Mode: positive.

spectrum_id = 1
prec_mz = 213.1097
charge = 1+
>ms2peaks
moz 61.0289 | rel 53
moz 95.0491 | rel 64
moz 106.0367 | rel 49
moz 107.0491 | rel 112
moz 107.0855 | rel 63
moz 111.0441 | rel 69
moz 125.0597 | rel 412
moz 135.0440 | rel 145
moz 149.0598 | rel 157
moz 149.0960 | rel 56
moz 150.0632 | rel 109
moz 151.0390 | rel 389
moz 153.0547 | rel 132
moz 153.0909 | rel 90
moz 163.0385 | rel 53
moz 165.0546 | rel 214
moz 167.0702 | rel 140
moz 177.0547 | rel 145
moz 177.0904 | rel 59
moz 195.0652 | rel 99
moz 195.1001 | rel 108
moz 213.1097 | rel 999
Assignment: Best ion formula, uncertain: C9H18NaO4+. This spectrum alone may not be enough to confirm it. Eluted at 0.9 min.

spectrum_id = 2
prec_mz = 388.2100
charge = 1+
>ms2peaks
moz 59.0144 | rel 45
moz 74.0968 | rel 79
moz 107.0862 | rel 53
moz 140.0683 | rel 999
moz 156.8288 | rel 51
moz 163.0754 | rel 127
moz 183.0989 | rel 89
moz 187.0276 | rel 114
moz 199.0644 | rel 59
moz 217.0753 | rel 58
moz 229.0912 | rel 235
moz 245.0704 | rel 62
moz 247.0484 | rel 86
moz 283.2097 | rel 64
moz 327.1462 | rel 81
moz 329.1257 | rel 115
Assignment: Best ion formula, uncertain: C22H30NO5+. This scan alone may not settle the call. Some main peaks are unassigned, so the spectrum may be mixed. Eluted at 0.9 min.

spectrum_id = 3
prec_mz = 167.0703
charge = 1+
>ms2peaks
moz 79.0544 | rel 89 | ann C6H7+ (C3H4O3 lost)
moz 81.0700 | rel 70 | ann C6H9+ (C3H2O3 lost)
moz 84.9598 | rel 365
moz 91.0542 | rel 110 | ann C7H7+ (C2H4O3 lost)
moz 93.0699 | rel 179 | ann C7H9+ (C2H2O3 lost)
moz 95.0492 | rel 83 | ann C6H7O+ (C3H4O2 lost)
moz 95.0855 | rel 90 | ann C7H11+ (C2O3 lost)
moz 97.0284 | rel 139 | ann C5H5O2+ (C4H6O lost)
moz 97.0648 | rel 130 | ann C6H9O+ (C3H2O2 lost)
moz 102.9701 | rel 73
moz 107.0856 | rel 149
moz 109.0648 | rel 145 | ann C7H9O+ (C2H2O2 lost)
moz 111.0804 | rel 73 | ann C7H11O+ (C2O2 lost)
moz 121.0647 | rel 267 | ann C8H9O+ (CH2O2 lost)
moz 121.1012 | rel 74
moz 123.0804 | rel 120
moz 125.0597 | rel 402 | ann C7H9O2+ (C2H2O lost)
moz 139.0755 | rel 124 | ann C8H11O2+ (CO lost)
moz 149.0598 | rel 999 | ann C9H9O2+ (H2O lost)
moz 149.0959 | rel 70
moz 150.0635 | rel 116
moz 167.0702 | rel 541 | ann C9H11O3+ precursor
Assignment: Likely formula C9H10O3 ([M+H]+, ion C9H11O3+). (p = 0.81). Eluted at 1.0 min.

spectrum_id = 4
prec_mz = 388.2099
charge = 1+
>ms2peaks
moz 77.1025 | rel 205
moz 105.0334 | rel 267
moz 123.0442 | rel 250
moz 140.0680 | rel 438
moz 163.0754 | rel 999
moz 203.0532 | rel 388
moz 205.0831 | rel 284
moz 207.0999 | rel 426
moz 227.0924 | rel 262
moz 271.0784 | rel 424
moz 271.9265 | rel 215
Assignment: Best ion formula, uncertain: C22H30NO5+. This scan alone may not settle the call. Eluted at 1.3 min.

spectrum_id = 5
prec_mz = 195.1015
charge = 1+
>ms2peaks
moz 58.0656 | rel 81
moz 79.0543 | rel 45 | ann C6H7+ (C5H8O3 lost)
moz 89.0598 | rel 64
moz 91.0542 | rel 49 | ann C7H7+ (C4H8O3 lost)
moz 93.0699 | rel 71 | ann C7H9+ (C4H6O3 lost)
moz 105.0700 | rel 85 | ann C8H9+ (C3H6O3 lost)
moz 107.0491 | rel 43 | ann C7H7O+ (C4H8O2 lost)
moz 107.0855 | rel 462 | ann C8H11+ (C3H4O3 lost)
moz 121.1011 | rel 131
moz 131.0856 | rel 274 | ann C10H11+ (CH2O2 + H2O lost)
moz 133.1012 | rel 86 | ann C10H13+ (CH2O3 lost)
moz 135.0441 | rel 273 | ann C8H7O2+ (C3H8O lost)
moz 135.0804 | rel 293 | ann C9H11O+ (C2H4O2 lost)
moz 138.0663 | rel 59
moz 149.0962 | rel 404 | ann C10H13O+ (CH2O2 lost)
moz 150.0549 | rel 59
moz 150.1006 | rel 47
moz 153.0910 | rel 117 | ann C9H13O2+ (C2H2O lost)
moz 159.0808 | rel 53 | ann C11H11O+ (2 H2O lost)
moz 177.0910 | rel 423 | ann C11H13O2+ (H2O lost)
moz 178.0498 | rel 74
moz 195.1019 | rel 999 | ann C11H15O3+ precursor
Assignment: Likely formula C11H14O3 ([M+H]+, ion C11H15O3+). (p = 0.87). Eluted at 1.2 min.
Ranked candidates for C11H14O3 [M+H]+: Galiellalactone, CC1C=C2C(=O)OC3CCC(C1)C23O: 18%; Dehydrololiolide, (R)-, CC1(C)CC(=O)CC2(C)OC(=O)C=C12: 6%; 4a,5-dimethyl-4,5,6,7-tetrahydroisochromene-1,3-dione, CC1CCC=C2C(=O)OC(=O)CC21C: 4%; 8-methyl-2-oxatricyclo[6.3.0.01,5]undecane-3,9-dione, CC12CCC3CC(=O)OC31CCC2=O: 3%; something else: 69%

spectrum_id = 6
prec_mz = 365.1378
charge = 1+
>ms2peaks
moz 83.0490 | rel 39 | ann C5H7O+
moz 85.0285 | rel 71 | ann C4H5O2+
moz 107.0857 | rel 58 | ann C8H11+
moz 113.0602 | rel 46 | ann C6H9O2+
moz 127.0390 | rel 43 | ann C6H7O3+
moz 140.0685 | rel 50
moz 149.0228 | rel 54 | ann C8H5O3+
moz 159.1604 | rel 35
moz 167.0701 | rel 65 | ann C9H11O3+ (C11H11NaO2 lost)
moz 169.0866 | rel 65 | ann C9H13O3+ (C11H9NaO2 lost)
moz 181.0837 | rel 901 | ann C8H14NaO3+ (C12H8O2 lost)
moz 183.0990 | rel 45 | ann C8H16NaO3+ (C12H6O2 lost)
moz 207.0630 | rel 328 | ann C9H12NaO4+ (C11H10O lost)
moz 223.0441 | rel 44
moz 233.1941 | rel 47
moz 245.0701 | rel 70
moz 246.0736 | rel 47
moz 268.2135 | rel 54
moz 347.1301 | rel 39
moz 365.1367 | rel 999 | ann C20H22NaO5+ precursor
Assignment: Best ion formula, uncertain: C20H22NaO5+. (p = 0.71). Eluted at 1.0 min.

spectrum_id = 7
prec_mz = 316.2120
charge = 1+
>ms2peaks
moz 85.0649 | rel 23
moz 87.0441 | rel 82 | ann C4H7O2+
moz 95.0491 | rel 21
moz 99.0440 | rel 20
moz 102.0916 | rel 23
moz 105.0335 | rel 188 | ann C7H5O+
moz 149.0598 | rel 999 | ann C9H9O2+ (C7H21NO3 lost)
moz 150.0631 | rel 140
moz 159.0653 | rel 65 | ann C7H11O4+ (C9H19NO lost)
moz 176.0916 | rel 68 | ann C7H14NO4+ (C9H16O lost)
moz 216.1232 | rel 281 | ann C10H18NO4+ (C6H12O lost)
moz 217.1263 | rel 28
moz 316.2117 | rel 283 | ann C16H30NO5+ precursor
Assignment: Likely formula C16H29NO5 ([M+H]+, ion C16H30NO5+). This scan alone may not settle the call. (p = 0.89). Eluted at 1.2 min.
Ranked candidates for C16H29NO5 [M+H]+: COC(=O)CCC(=O)OCCN1C(C)(C)CC(O)CC1(C)C: 40%; C=C(CC(=O)OC)OOCCN1C(C)(C)CC(O)CC1(C)C: 5%; COC(=O)CCC(=O)OCCN1C(C)(C)CCC(O)C1(C)C: 3%; something else: 52%

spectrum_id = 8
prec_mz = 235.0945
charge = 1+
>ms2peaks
moz 81.0701 | rel 138 | ann C6H9+ (C5H7NaO4 lost)
moz 87.0441 | rel 71 | ann C4H7O2+ (C7H9NaO2 lost)
moz 93.0698 | rel 113 | ann C7H9+ (C4H7NaO4 lost)
moz 95.0491 | rel 245 | ann C6H7O+ (C5H9NaO3 lost)
moz 95.0853 | rel 110 | ann C7H11+ (C4H5NaO4 lost)
moz 99.0438 | rel 217 | ann C5H7O2+ (C6H9NaO2 lost)
moz 107.0853 | rel 69 | ann C8H11+ (C3H5NaO4 lost)
moz 109.0646 | rel 136 | ann C7H9O+ (C4H7NaO3 lost)
moz 111.0804 | rel 125 | ann C7H11O+ (C4H5NaO3 lost)
moz 122.0603 | rel 116
moz 135.0800 | rel 73 | ann C9H11O+ (C2H5NaO3 lost)
moz 137.0599 | rel 78 | ann C8H9O2+ (C3H7NaO2 lost)
moz 153.0913 | rel 395 | ann C9H13O2+ (C2H3NaO2 lost)
moz 155.1066 | rel 467 | ann C9H15O2+ (C2HNaO2 lost)
moz 179.1063 | rel 78
moz 181.0861 | rel 552 | ann C10H13O3+ (CH3NaO lost)
moz 182.0892 | rel 121
moz 183.1011 | rel 68 | ann C10H15O3+ (CHNaO lost)
moz 195.0621 | rel 117 | ann C8H12NaO4+ (C3H4 lost)
moz 199.0961 | rel 337 | ann C10H15O4+ (CHNa lost)
moz 201.1126 | rel 71
moz 235.0935 | rel 999 | ann C11H16NaO4+ precursor
Assignment: Best ion formula, uncertain: C11H16NaO4+. This ion alone may not settle the call. (p = 0.75). Eluted at 1.2 min.

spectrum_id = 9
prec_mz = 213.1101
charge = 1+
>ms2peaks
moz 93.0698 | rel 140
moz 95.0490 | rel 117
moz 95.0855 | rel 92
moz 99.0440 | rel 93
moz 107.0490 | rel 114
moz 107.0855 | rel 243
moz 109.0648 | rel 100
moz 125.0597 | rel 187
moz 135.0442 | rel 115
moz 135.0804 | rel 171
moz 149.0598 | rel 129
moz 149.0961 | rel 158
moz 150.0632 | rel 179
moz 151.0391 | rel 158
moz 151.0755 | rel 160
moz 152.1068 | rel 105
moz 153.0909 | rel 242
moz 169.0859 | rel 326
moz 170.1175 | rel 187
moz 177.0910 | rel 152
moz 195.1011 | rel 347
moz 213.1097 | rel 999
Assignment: Best ion formula, uncertain: C9H18NaO4+. This spectrum alone may not be enough to confirm it. Eluted at 1.1 min.

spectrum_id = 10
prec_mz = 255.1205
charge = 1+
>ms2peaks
moz 81.0701 | rel 15
moz 84.9597 | rel 29
moz 87.0440 | rel 48 | ann C4H7O2+ (C7H13NaO3 lost)
moz 89.0597 | rel 559 | ann C4H9O2+ (C7H11NaO3 lost)
moz 95.0488 | rel 29 | ann C6H7O+ (C5H13NaO4 lost)
moz 97.0645 | rel 15
moz 99.0439 | rel 30 | ann C5H7O2+ (C6H13NaO3 lost)
moz 107.0702 | rel 15
moz 133.0859 | rel 355 | ann C6H13O3+ (C5H7NaO2 lost)
moz 149.0593 | rel 26 | ann C9H9O2+ (C2H11NaO3 lost)
moz 149.0960 | rel 16
moz 151.0964 | rel 32 | ann C6H15O4+ (C5H5NaO lost)
moz 167.0700 | rel 25 | ann C9H11O3+ (C2H9NaO2 lost)
moz 177.0904 | rel 28 | ann C11H13O2+ (H7NaO3 lost)
moz 177.1120 | rel 38 | ann C8H17O4+ (C3H3NaO lost)
moz 195.0646 | rel 37
moz 195.0987 | rel 25 | ann C9H16NaO3+ (C2H4O2 lost)
moz 195.1229 | rel 16
moz 237.0745 | rel 16
moz 237.1103 | rel 25 | ann C11H18NaO4+ (H2O lost)
moz 239.1489 | rel 359
moz 255.1198 | rel 999 | ann C11H20NaO5+ precursor
Assignment: Likely formula C11H20O5 ([M+Na]+, ion C11H20NaO5+). This scan alone may not settle the call. (p = 0.75). Eluted at 0.8 min.

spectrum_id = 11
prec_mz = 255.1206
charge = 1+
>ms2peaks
moz 81.0700 | rel 59 | ann C6H9+ (C5H11NaO5 lost)
moz 87.0439 | rel 69 | ann C4H7O2+ (C7H13NaO3 lost)
moz 89.0598 | rel 866 | ann C4H9O2+ (C7H11NaO3 lost)
moz 93.0698 | rel 29
moz 95.0489 | rel 66 | ann C6H7O+ (C5H13NaO4 lost)
moz 95.0851 | rel 30
moz 97.0646 | rel 59 | ann C6H9O+ (C5H11NaO4 lost)
moz 99.0438 | rel 69 | ann C5H7O2+ (C6H13NaO3 lost)
moz 109.0646 | rel 68 | ann C7H9O+ (C4H11NaO4 lost)
moz 111.0800 | rel 48 | ann C7H11O+ (C4H9NaO4 lost)
moz 125.0595 | rel 29
moz 133.0859 | rel 514 | ann C6H13O3+ (C5H7NaO2 lost)
moz 149.0596 | rel 47 | ann C9H9O2+ (C2H11NaO3 lost)
moz 149.0958 | rel 45 | ann C10H13O+ (CH7NaO4 lost)
moz 151.0750 | rel 29
moz 151.0960 | rel 47 | ann C6H15O4+ (C5H5NaO lost)
moz 177.0912 | rel 28
moz 177.1118 | rel 77 | ann C8H17O4+ (C3H3NaO lost)
moz 232.9278 | rel 28
moz 237.1106 | rel 72 | ann C11H18NaO4+ (H2O lost)
moz 239.1488 | rel 628
moz 255.1198 | rel 999 | ann C11H20NaO5+ precursor
Assignment: Likely formula C11H20O5 ([M+Na]+, ion C11H20NaO5+). This scan alone may not settle the call. (p = 0.71). Eluted at 1.0 min.

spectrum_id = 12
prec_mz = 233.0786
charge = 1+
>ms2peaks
moz 81.0701 | rel 172 | ann C6H9+ (C5H5NaO4 lost)
moz 87.0441 | rel 264 | ann C4H7O2+ (C7H7NaO2 lost)
moz 95.0491 | rel 559 | ann C6H7O+ (C5H7NaO3 lost)
moz 97.0648 | rel 161 | ann C6H9O+ (C5H5NaO3 lost)
moz 99.0441 | rel 380 | ann C5H7O2+ (C6H7NaO2 lost)
moz 109.0650 | rel 335 | ann C7H9O+ (C4H5NaO3 lost)
moz 111.0806 | rel 220 | ann C7H11O+ (C4H3NaO3 lost)
moz 113.0595 | rel 278 | ann C6H9O2+ (C5H5NaO2 lost)
moz 123.0808 | rel 130
moz 127.0753 | rel 293 | ann C7H11O2+ (C4H3NaO2 lost)
moz 137.0598 | rel 228 | ann C8H9O2+ (C3H5NaO2 lost)
moz 139.0754 | rel 154 | ann C8H11O2+ (C3H3NaO2 lost)
moz 151.0757 | rel 289 | ann C9H11O2+ (C2H3NaO2 lost)
moz 153.0910 | rel 422 | ann C9H13O2+ (C2HNaO2 lost)
moz 155.0707 | rel 220 | ann C8H11O3+ (C3H3NaO lost)
moz 179.0705 | rel 276 | ann C10H11O3+ (CH3NaO lost)
moz 179.1064 | rel 241
moz 181.0863 | rel 145 | ann C10H13O3+ (CHNaO lost)
moz 197.0802 | rel 349 | ann C10H13O4+ (CHNa lost)
moz 197.1172 | rel 178
moz 199.0966 | rel 469
moz 233.0783 | rel 999 | ann C11H14NaO4+ precursor
Assignment: Best ion formula, uncertain: C11H14NaO4+. This scan alone may not settle the call. (p = 0.87). Eluted at 1.0 min.

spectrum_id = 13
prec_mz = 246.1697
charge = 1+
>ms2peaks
moz 81.0701 | rel 76 | ann C6H9+ (C6H15NO4 lost)
moz 85.0284 | rel 79 | ann C4H5O2+ (C8H19NO2 lost)
moz 95.0490 | rel 79 | ann C6H7O+ (C6H17NO3 lost)
moz 95.0855 | rel 93 | ann C7H11+ (C5H13NO4 lost)
moz 99.0440 | rel 101 | ann C5H7O2+ (C7H17NO2 lost)
moz 109.0649 | rel 135 | ann C7H9O+ (C5H15NO3 lost)
moz 111.0442 | rel 58 | ann C6H7O2+ (C6H17NO2 lost)
moz 123.0804 | rel 105
moz 125.0599 | rel 149 | ann C7H9O2+ (C5H15NO2 lost)
moz 127.0754 | rel 63 | ann C7H11O2+ (C5H13NO2 lost)
moz 137.0598 | rel 119
moz 137.0961 | rel 69 | ann C9H13O+ (C3H11NO3 lost)
moz 141.0907 | rel 58 | ann C8H13O2+ (C4H11NO2 lost)
moz 151.0753 | rel 193 | ann C9H11O2+ (C3H13NO2 lost)
moz 165.0911 | rel 365 | ann C10H13O2+ (C2H11NO2 lost)
moz 169.0860 | rel 61 | ann C9H13O3+ (C3H11NO lost)
moz 183.1016 | rel 999 | ann C10H15O3+ (C2H9NO lost)
moz 184.1055 | rel 104
moz 193.0869 | rel 93
moz 211.0966 | rel 105
moz 229.1060 | rel 70
moz 246.1703 | rel 164 | ann C12H24NO4+ precursor
Assignment: Best ion formula, uncertain: C12H24NO4+. (p = 0.88). Eluted at 1.3 min.

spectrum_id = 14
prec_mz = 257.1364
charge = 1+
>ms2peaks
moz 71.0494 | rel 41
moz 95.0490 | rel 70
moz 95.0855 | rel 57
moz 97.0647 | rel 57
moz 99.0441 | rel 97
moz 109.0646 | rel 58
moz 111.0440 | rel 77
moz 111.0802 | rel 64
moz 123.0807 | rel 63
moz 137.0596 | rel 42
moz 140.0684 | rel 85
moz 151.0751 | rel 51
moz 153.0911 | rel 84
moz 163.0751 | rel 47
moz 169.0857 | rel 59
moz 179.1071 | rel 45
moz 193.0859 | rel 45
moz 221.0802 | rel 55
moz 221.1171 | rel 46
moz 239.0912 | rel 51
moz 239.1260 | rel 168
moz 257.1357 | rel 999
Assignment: Neutral losses: H2O to 239.1260. Low-mass fragments fit 95.0855 C7H11+, 71.0494 C4H7O+. No formula scored well. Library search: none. Eluted at 1.2 min.

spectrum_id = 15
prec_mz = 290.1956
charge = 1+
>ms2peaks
moz 81.0700 | rel 85 | ann C6H9+
moz 83.0494 | rel 168 | ann C5H7O+
moz 95.0491 | rel 157 | ann C6H7O+ (C8H21NO4 lost)
moz 97.0649 | rel 80 | ann C6H9O+ (C8H19NO4 lost)
moz 99.0439 | rel 190 | ann C5H7O2+ (C9H21NO3 lost)
moz 104.1069 | rel 63
moz 109.0649 | rel 90 | ann C7H9O+ (C7H19NO4 lost)
moz 114.0913 | rel 258
moz 119.0493 | rel 84 | ann C8H7O+ (C6H21NO4 lost)
moz 123.0441 | rel 999 | ann C7H7O2+ (C7H21NO3 lost)
moz 125.0599 | rel 63 | ann C7H9O2+ (C7H19NO3 lost)
moz 126.0550 | rel 813
moz 127.0754 | rel 92 | ann C7H11O2+ (C7H17NO3 lost)
moz 139.0392 | rel 932 | ann C7H7O3+ (C7H21NO2 lost)
moz 144.0481 | rel 65
moz 147.0441 | rel 345 | ann C9H7O2+ (C5H21NO3 lost)
moz 151.0754 | rel 76 | ann C9H11O2+ (C5H17NO3 lost)
moz 165.0552 | rel 362
moz 167.1071 | rel 87
moz 184.9992 | rel 94
moz 209.1163 | rel 68 | ann C12H17O3+ (C2H11NO2 lost)
moz 237.1121 | rel 145
Assignment: Best ion formula, uncertain: C14H28NO5+. This scan alone may not settle the call. (p = 0.87). Eluted at 1.0 min.

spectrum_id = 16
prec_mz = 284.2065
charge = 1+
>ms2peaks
moz 87.0441 | rel 31
moz 89.0597 | rel 817 | ann C4H9O2+ (C8H21NO4 lost)
moz 90.0631 | rel 42
moz 95.0492 | rel 33
moz 97.0648 | rel 33
moz 99.0438 | rel 55 | ann C5H7O2+ (C7H23NO4 lost)
moz 133.0859 | rel 671 | ann C6H13O3+ (C6H17NO3 lost)
moz 134.0894 | rel 40
moz 151.0967 | rel 56 | ann C6H15O4+ (C6H15NO2 lost)
moz 177.1122 | rel 108
moz 195.1227 | rel 46 | ann C8H19O5+ (C4H11NO lost)
moz 223.0941 | rel 85
moz 225.0922 | rel 35
moz 239.1489 | rel 999 | ann C10H23O6+ (C2H7N lost)
moz 240.1523 | rel 139
moz 253.0855 | rel 103
Assignment: Tentatively 3,6,9,12,15-Pentaoxaheptadecan-1-ol, CCOCCOCCOCCOCCOCCO (C12H26O6, [M+NH4]+). Class: Organooxygen compounds. (p = 0.53). Eluted at 0.8 min.
Ranked candidates for C12H26O6 [M+NH4]+: 3,6,9,12,15-Pentaoxaheptadecan-1-ol, CCOCCOCCOCCOCCOCCO: 53%; something else: 47%

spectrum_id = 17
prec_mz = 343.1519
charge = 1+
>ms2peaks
moz 87.0442 | rel 23
moz 97.0282 | rel 25
moz 105.0335 | rel 690 | ann C7H5O+
moz 106.0367 | rel 60
moz 112.0506 | rel 30
moz 163.0754 | rel 999 | ann C10H11O2+ (C10H12O3 lost)
moz 164.0788 | rel 125
moz 181.0494 | rel 170 | ann C9H9O4+ (C11H14O lost)
moz 210.1238 | rel 34
Assignment: Tentatively Di(propylene glycol) dibenzoate, CC(COCC(C)OC(=O)c1ccccc1)OC(=O)c1ccccc1 (C20H22O5, [M+H]+). Class: Benzene and substituted derivatives. (p = 0.60). Eluted at 1.1 min.
Ranked candidates for C20H22O5 [M+H]+: Di(propylene glycol) dibenzoate, CC(COCC(C)OC(=O)c1ccccc1)OC(=O)c1ccccc1: 60%; 2-(2-benzoyloxypropoxy)propyl benzoate, CC(COC(=O)c1ccccc1)OCC(C)OC(=O)c1ccccc1: 11%; 3-(3-benzoyloxypropoxy)propyl benzoate, O=C(OCCCOCCCOC(=O)c1ccccc1)c1ccccc1: 10%; 2-(1-benzoyloxypropan-2-yloxy)propyl benzoate, CC(COC(=O)c1ccccc1)OC(C)COC(=O)c1ccccc1: 9%; something else: 10%

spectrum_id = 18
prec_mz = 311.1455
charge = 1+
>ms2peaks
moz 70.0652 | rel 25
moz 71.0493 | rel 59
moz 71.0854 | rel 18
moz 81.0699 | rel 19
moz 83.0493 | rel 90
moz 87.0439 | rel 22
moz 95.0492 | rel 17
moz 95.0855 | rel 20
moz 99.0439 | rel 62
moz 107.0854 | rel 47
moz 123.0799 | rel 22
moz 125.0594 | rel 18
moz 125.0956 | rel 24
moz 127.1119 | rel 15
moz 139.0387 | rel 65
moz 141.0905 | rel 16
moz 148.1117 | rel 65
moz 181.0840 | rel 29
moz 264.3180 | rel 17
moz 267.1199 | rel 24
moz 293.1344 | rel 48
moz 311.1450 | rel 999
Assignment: Neutral losses: H2O to 293.1344. Low-mass fragments fit 148.1117 C10H14N+, 127.1119 C8H15O+, 107.0854 C8H11+, 95.0855 C7H11+, 87.0439 C4H7O2+, 83.0493 C5H7O+, 81.0699 C6H9+, 71.0854 C5H11+, 71.0493 C4H7O+, 70.0652 C4H8N+. No formula scored well. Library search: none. Eluted at 1.3 min.

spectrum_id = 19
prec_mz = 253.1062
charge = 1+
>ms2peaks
moz 87.0442 | rel 27
moz 139.0390 | rel 40 | ann C7H7O3+ (C4H11NaO2 lost)
moz 175.1118 | rel 23
moz 193.0835 | rel 999 | ann C9H14NaO3+ (C2H4O2 lost)
moz 194.0868 | rel 106
moz 229.0383 | rel 41
moz 253.1041 | rel 476 | ann C11H18NaO5+ precursor
Assignment: Best ion formula, uncertain: C11H18NaO5+. (p = 0.68). Eluted at 1.1 min.

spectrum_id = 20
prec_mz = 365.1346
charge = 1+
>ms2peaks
moz 77.0177 | rel 30
moz 99.0443 | rel 40 | ann C5H7O2+
moz 121.1004 | rel 32
moz 123.0802 | rel 38
moz 167.0701 | rel 36 | ann C9H11O3+ (C11H11NaO2 lost)
moz 168.0737 | rel 45
moz 209.0777 | rel 41 | ann C9H14NaO4+ (C11H8O lost)
moz 251.0974 | rel 37
moz 304.1443 | rel 123 | ann C19H21NaO2+•
moz 365.1371 | rel 999 | ann C20H22NaO5+ precursor
Assignment: Best ion formula, uncertain: C20H22NaO5+. This scan alone may not settle the call. (p = 0.83). Eluted at 1.1 min.

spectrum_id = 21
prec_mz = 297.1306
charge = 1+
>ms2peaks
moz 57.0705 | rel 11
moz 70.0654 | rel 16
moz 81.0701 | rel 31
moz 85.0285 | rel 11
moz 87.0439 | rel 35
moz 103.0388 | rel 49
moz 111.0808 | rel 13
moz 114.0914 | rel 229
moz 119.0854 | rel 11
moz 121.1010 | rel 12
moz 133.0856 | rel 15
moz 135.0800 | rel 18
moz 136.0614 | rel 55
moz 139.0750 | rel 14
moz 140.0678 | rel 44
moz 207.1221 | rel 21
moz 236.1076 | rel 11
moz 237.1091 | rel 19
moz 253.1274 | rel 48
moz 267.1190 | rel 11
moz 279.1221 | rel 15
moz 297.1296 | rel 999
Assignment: Best ion formula, uncertain: C13H22NaO6+. This ion alone may not settle the call. Eluted at 1.0 min.

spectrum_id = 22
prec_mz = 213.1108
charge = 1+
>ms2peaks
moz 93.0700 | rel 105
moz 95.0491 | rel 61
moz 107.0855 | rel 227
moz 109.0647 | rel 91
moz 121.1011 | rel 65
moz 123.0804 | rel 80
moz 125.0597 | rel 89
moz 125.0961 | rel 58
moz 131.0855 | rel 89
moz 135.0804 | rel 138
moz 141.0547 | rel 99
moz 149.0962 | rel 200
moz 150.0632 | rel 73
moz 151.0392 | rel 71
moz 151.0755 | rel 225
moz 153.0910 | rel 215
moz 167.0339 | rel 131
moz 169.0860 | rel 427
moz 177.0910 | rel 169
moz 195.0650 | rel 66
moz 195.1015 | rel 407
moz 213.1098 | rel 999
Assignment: Neutral losses: H2O to 195.1015, 2 H2O to 177.0910. Candidate ion formulas, none certain: C11H17O4+, score 0.88. Assuming C11H17O4+: assigned ions: 195.1015 C11H15O3+, 177.0910 C11H13O2+, 169.0860 C9H13O3+, 153.0910 C9H13O2+, 151.0755 C9H11O2+, 151.0392 C8H7O3+, 149.0962 C10H13O+, 141.0547 C7H9O3+, 135.0804 C9H11O+, 131.0855 C10H11+, 125.0597 C7H9O2+, 109.0647 C7H9O+, 107.0855 C8H11+, 95.0491 C6H7O+, 93.0700 C7H9+. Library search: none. Eluted at 1.3 min.

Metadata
Organism: Homo sapiens
MS platform: Q Exactive
Extract: ethanol-water (9:1)
Method: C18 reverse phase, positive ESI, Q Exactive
Material: oral cavity swab
Time: day 6
